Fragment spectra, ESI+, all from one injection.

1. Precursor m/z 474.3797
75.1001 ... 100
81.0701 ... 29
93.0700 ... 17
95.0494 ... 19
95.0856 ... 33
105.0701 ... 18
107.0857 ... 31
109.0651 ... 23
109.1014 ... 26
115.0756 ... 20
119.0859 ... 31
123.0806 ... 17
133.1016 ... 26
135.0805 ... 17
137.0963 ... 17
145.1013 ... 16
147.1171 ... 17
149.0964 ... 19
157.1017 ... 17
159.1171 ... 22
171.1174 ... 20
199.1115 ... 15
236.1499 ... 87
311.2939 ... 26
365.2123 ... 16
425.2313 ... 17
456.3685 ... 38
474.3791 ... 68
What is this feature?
Tentative composition C26H52NO6+. Confidence 0.75. RT = 621 s.
Peaks:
474.3791 precursor
456.3685 C26H50NO5+ loss of H2O
311.2939 C20H39O2+
236.1499 C10H22NO5+
199.1115 C14H15O+
171.1174 C13H15+
159.1171 C12H15+
157.1017 C12H13+
149.0964 C10H13O+
147.1171 C11H15+
145.1013 C11H13+
137.0963 C9H13O+
135.0805 C9H11O+
133.1016 C10H13+
123.0806 C8H11O+
119.0859 C9H11+
115.0756 C6H11O2+
109.1014 C8H13+
109.0651 C7H9O+
107.0857 C8H11+
105.0701 C8H9+
95.0856 C7H11+
95.0494 C6H7O+
93.0700 C7H9+
81.0701 C6H9+

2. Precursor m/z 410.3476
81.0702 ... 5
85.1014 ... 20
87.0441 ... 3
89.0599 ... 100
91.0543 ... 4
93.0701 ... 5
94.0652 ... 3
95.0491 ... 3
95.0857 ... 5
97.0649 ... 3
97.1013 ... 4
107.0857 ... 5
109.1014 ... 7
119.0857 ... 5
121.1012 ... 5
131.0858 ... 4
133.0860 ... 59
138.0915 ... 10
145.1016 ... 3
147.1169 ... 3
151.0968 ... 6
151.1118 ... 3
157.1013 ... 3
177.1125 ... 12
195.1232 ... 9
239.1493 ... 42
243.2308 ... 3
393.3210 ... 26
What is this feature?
Tentatively 2-[2-[2-[2-(2-undecoxyethoxy)ethoxy]ethoxy]ethoxy]ethanol, CCCCCCCCCCCOCCOCCOCCOCCOCCO or a related isomer (C21H44O6, [M+NH4]+). Likely class: Organooxygen compounds. Confidence 0.63. RT = 633 s.
Peaks:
393.3210 C21H45O6+ loss of NH3
239.1493 C10H23O6+
195.1232 C8H19O5+
151.0968 C6H15O4+
121.1012 C9H13+
119.0857 C9H11+
109.1014 C8H13+
107.0857 C8H11+
95.0857 C7H11+
93.0701 C7H9+
85.1014 C6H13+
81.0702 C6H9+
Structure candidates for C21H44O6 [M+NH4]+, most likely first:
2-[2-[2-[2-(2-undecoxyethoxy)ethoxy]ethoxy]ethoxy]ethanol, CCCCCCCCCCCOCCOCCOCCOCCOCCO: 63%
CC(C)CCCCCCCCOCCOCCOCCOCCOCCO: 5%
none of these: 32%

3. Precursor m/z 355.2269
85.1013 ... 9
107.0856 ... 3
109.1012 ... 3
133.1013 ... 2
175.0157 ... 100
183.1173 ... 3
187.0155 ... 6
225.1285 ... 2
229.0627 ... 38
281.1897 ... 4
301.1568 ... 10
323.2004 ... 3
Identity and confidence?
The ion is C23H31O3+. This scan alone may not settle the call. Some main peaks are unassigned, so the spectrum may be mixed. RT = 636 s

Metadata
Source given for the study: Ocean Environmental Samples
MS platform: Q Exactive
Method: Q Exactive
Study: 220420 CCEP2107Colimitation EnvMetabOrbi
Keywords: Ocean
Accession: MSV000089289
